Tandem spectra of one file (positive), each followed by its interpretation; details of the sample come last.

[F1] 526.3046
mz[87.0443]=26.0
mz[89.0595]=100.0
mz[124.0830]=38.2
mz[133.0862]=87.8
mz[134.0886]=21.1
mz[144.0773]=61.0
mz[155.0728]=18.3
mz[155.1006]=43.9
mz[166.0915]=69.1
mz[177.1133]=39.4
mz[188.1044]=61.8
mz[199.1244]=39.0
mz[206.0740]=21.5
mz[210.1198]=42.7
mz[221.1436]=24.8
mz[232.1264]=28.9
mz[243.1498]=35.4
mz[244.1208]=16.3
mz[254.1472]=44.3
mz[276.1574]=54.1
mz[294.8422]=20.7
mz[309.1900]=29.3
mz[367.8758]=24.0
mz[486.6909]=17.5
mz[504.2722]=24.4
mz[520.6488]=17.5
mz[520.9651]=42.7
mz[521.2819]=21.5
Small ions: 89.0595 C4H9O2+, 87.0443 C4H7O2+. Elutes at 4.0 min.

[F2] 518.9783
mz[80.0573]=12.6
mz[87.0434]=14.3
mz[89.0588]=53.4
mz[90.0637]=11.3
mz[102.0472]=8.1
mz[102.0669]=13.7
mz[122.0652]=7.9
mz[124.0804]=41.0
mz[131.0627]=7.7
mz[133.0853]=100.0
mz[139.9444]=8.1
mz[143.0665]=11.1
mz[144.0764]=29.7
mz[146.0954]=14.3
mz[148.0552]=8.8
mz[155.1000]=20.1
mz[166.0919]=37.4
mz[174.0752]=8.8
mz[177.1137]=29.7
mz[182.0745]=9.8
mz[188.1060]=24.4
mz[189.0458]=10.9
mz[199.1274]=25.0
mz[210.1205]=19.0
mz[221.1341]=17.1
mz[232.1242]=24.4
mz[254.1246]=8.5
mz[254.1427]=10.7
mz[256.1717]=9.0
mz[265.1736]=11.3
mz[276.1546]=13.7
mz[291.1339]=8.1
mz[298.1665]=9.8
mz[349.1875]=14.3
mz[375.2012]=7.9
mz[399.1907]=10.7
Small ions: 146.0954 C10H12N+, 89.0588 C4H9O2+, 87.0434 C4H7O2+. Elutes at 4.0 min.

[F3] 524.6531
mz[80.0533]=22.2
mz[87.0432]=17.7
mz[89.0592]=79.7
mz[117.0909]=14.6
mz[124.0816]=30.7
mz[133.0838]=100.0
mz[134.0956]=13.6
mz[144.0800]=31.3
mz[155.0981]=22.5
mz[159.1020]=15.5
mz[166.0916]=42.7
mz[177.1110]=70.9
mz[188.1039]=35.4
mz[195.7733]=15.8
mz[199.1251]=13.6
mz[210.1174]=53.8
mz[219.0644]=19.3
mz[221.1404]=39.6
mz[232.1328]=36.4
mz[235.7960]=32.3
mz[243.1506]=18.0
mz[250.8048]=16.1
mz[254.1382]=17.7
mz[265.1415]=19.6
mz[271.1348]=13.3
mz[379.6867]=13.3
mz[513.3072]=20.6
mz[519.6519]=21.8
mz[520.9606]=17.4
Small ions: 159.1020 C8H15O3+, 144.0800 C10H10N+, 134.0956 C9H12N+, 89.0592 C4H9O2+, 87.0432 C4H7O2+. Elutes at 4.0 min.

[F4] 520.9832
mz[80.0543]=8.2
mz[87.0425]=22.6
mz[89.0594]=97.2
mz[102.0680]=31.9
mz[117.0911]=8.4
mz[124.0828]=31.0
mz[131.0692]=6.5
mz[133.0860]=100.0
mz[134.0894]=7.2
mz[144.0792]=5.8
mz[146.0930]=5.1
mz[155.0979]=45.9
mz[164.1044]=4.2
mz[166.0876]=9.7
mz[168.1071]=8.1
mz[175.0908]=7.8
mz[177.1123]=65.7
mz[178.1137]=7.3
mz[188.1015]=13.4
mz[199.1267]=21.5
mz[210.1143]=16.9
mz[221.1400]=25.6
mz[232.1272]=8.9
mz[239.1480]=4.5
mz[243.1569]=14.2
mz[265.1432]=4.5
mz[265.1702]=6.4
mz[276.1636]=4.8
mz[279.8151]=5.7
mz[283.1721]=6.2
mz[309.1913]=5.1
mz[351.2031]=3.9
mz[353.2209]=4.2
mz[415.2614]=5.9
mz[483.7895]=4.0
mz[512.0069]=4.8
Small ions: 117.0911 C6H13O2+, 89.0594 C4H9O2+. Elutes at 4.0 min.

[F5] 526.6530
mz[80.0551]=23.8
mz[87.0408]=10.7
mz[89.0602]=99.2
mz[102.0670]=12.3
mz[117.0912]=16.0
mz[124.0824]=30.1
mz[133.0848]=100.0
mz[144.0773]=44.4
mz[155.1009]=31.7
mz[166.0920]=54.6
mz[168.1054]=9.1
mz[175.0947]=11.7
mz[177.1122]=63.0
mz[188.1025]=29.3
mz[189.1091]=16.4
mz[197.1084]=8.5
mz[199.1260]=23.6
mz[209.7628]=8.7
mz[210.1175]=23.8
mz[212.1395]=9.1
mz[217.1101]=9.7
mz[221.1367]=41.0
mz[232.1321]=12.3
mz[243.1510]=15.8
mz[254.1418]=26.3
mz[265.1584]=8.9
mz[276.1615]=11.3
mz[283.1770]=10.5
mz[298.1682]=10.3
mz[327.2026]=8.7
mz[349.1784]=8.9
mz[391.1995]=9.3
Small ions: 117.0912 C6H13O2+, 89.0602 C4H9O2+. Elutes at 4.0 min.

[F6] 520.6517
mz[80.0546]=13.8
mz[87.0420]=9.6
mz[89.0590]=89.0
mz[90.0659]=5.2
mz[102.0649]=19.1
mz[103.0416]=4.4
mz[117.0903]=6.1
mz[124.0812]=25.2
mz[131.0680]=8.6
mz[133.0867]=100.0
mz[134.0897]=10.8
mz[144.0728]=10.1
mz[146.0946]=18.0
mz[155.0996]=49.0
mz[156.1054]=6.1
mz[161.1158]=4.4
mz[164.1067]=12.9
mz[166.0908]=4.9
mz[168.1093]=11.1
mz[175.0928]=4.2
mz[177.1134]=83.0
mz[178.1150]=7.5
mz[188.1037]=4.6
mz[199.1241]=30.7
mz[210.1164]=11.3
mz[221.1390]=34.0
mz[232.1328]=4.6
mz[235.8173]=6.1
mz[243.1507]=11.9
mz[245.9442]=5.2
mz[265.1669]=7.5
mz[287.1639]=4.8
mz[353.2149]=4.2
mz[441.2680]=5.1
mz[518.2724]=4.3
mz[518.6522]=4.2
Small ions: 89.0590 C4H9O2+. Elutes at 4.0 min.

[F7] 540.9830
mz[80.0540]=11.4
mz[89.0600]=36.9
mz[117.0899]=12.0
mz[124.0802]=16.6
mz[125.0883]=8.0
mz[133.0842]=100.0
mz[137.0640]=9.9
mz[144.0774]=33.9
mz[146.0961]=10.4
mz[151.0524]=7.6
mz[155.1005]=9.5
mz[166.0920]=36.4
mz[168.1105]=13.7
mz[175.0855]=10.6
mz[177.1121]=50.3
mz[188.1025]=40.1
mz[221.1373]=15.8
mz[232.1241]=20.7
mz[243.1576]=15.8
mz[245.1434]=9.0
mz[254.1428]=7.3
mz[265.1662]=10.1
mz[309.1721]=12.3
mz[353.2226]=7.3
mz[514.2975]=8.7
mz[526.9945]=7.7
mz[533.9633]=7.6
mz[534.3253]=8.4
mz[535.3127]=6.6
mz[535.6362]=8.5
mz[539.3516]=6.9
Small ions: 146.0961 C10H12N+, 89.0600 C4H9O2+. Elutes at 4.0 min.

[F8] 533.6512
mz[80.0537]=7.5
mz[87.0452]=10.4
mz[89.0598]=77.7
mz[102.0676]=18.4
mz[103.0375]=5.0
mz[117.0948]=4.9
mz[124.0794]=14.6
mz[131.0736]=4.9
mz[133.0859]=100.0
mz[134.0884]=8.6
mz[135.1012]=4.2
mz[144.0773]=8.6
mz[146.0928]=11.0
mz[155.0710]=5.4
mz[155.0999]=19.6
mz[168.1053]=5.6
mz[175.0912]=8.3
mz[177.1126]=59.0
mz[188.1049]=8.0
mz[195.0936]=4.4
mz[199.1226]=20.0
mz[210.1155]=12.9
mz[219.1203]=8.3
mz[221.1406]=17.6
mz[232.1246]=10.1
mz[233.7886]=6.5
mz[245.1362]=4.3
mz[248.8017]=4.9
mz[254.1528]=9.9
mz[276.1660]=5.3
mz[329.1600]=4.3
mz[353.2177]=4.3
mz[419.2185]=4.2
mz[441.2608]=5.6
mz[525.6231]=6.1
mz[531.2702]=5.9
Small ions: 155.0710 C8H11O3+, 89.0598 C4H9O2+. Elutes at 4.0 min.

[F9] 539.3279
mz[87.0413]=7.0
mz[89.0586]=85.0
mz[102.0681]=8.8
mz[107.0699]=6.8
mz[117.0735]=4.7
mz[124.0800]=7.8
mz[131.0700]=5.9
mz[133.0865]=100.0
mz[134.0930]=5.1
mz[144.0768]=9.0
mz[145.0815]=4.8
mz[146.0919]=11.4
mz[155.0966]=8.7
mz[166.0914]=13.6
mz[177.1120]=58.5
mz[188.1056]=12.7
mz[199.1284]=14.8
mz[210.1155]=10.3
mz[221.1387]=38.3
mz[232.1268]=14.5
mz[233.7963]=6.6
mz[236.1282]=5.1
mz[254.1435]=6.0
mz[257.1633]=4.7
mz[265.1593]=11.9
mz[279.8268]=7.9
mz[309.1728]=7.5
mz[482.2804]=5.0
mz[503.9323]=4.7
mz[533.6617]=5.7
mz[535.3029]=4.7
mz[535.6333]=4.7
Small ions: 146.0919 C5H12N3O2+, 107.0699 C4H11O3+, 89.0586 C4H9O2+. Elutes at 4.0 min.

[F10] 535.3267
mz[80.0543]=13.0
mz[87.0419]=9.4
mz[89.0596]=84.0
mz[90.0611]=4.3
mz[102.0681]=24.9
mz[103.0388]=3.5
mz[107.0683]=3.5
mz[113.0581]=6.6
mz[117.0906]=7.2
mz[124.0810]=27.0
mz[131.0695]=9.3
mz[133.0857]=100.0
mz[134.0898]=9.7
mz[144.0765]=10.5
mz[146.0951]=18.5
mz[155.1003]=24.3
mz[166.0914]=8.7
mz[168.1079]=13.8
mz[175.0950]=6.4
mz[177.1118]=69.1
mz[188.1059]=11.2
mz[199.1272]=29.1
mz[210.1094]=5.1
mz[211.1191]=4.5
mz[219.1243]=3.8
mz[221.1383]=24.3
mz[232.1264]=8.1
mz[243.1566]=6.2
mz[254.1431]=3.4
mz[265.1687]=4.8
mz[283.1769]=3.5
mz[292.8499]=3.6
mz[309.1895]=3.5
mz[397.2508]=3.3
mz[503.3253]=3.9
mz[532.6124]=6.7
Tentative composition C30H47O8+. A better scan would help confirm this. Elutes at 4.0 min.
Annotated peaks: 175.0950 C8H15O4+ | 131.0695 C6H11O3+ | 117.0906 C6H13O2+

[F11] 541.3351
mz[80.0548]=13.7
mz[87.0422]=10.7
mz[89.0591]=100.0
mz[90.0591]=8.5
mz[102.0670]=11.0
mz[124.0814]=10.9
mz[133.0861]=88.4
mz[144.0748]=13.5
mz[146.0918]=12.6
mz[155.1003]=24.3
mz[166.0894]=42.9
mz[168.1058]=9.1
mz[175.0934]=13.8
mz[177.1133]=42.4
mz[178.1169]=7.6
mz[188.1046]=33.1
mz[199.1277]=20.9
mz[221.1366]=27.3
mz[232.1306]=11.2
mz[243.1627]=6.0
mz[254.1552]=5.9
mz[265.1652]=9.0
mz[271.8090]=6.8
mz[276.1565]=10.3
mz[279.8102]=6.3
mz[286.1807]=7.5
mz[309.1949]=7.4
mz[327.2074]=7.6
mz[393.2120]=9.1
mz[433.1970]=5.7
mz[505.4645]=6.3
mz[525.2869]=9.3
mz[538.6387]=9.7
Small ions: 146.0918 C5H12N3O2+, 89.0591 C4H9O2+. Elutes at 4.0 min.

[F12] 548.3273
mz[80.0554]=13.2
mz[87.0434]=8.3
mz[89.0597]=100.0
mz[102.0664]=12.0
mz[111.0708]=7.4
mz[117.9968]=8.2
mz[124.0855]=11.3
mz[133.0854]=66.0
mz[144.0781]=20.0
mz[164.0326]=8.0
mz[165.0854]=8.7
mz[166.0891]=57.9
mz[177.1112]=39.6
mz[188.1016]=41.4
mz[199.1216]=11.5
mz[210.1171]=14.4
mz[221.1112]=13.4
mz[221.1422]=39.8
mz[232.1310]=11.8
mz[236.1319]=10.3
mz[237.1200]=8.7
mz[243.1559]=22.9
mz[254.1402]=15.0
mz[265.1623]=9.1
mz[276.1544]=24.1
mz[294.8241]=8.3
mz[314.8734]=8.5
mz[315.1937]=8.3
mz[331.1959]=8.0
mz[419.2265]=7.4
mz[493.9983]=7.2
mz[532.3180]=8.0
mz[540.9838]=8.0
Tentatively O=C(O)CCOCCOCCOCCOCCOCCOCCOCCOCCOCCOCCO (C23H46O13, [M+NH4]+). A better scan would help confirm this. Elutes at 4.0 min.
Annotated peaks: 419.2265 C20H35O9+ | 265.1623 C12H25O6+ | 89.0597 C4H9O2+ | 87.0434 C4H7O2+
Candidates for C23H46O13 [M+NH4]+, with the chance of each: O=C(O)CCOCCOCCOCCOCCOCCOCCOCCOCCOCCOCCO: 0.59 | other: 0.41

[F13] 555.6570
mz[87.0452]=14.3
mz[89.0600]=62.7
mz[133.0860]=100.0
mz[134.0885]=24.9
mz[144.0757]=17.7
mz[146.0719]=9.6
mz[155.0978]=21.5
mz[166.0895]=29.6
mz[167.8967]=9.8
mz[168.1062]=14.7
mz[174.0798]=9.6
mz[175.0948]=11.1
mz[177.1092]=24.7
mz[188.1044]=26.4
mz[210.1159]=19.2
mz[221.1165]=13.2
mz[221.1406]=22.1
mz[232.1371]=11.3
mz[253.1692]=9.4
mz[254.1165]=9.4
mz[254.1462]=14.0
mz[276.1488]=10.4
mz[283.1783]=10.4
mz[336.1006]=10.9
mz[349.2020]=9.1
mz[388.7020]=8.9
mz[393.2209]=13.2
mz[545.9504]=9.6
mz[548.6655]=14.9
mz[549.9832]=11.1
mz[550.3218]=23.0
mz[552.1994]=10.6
Small ions: 144.0757 C5H10N3O2+, 89.0600 C4H9O2+. Elutes at 4.0 min.

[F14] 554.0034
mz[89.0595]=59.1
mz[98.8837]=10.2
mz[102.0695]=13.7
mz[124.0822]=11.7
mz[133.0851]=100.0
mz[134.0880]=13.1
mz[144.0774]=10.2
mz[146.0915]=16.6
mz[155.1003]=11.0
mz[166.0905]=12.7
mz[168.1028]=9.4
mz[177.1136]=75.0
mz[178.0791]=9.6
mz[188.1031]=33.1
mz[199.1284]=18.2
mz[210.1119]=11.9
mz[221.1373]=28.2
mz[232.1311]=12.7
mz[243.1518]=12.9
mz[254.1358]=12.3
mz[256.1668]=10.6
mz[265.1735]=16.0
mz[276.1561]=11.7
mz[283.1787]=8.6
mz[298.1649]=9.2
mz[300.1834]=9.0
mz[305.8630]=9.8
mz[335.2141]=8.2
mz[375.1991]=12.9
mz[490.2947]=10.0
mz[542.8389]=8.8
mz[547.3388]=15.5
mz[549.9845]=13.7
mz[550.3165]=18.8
Small ions: 146.0915 C5H12N3O2+, 89.0595 C4H9O2+. Elutes at 4.0 min.

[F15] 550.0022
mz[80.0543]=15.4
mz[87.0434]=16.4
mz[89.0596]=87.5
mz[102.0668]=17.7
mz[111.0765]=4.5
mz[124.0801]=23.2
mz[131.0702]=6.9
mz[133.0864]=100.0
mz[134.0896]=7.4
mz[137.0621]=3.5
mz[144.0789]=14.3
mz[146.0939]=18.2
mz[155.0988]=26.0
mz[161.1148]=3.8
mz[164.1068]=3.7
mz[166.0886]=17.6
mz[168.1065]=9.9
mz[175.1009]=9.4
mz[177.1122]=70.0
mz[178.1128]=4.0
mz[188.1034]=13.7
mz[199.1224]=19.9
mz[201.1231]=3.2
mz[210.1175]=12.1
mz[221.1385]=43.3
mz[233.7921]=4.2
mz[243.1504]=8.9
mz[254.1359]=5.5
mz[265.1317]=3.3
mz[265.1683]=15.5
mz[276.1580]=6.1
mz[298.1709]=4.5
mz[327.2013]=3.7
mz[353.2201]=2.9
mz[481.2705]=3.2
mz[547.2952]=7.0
Small ions: 89.0596 C4H9O2+, 87.0434 C4H7O2+. Elutes at 4.0 min.

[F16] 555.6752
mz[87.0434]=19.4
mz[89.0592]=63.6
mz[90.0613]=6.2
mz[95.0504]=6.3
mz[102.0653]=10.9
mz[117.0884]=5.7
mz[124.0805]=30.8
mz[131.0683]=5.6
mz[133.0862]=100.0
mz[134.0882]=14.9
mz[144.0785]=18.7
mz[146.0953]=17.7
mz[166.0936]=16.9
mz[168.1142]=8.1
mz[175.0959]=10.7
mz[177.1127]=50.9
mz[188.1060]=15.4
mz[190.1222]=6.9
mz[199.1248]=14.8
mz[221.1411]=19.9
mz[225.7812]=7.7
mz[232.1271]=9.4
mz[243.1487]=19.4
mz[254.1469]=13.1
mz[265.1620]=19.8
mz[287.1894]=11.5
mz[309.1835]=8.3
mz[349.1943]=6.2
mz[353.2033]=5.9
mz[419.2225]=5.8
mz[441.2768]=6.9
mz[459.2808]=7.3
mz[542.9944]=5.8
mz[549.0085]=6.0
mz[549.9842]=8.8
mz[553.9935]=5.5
Small ions: 102.0653 C3H8N3O+, 89.0592 C4H9O2+, 87.0434 C4H7O2+. Elutes at 4.0 min.

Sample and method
Sample origin: Homo sapiens
Instrument: maXis
Study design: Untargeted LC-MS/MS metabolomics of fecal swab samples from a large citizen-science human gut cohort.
Material: feces
Extract: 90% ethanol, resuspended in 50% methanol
Clinical group: unhealthy (not otherwise specified)
Project: AmericanGut3K dataset
Keywords: Fecal
Repository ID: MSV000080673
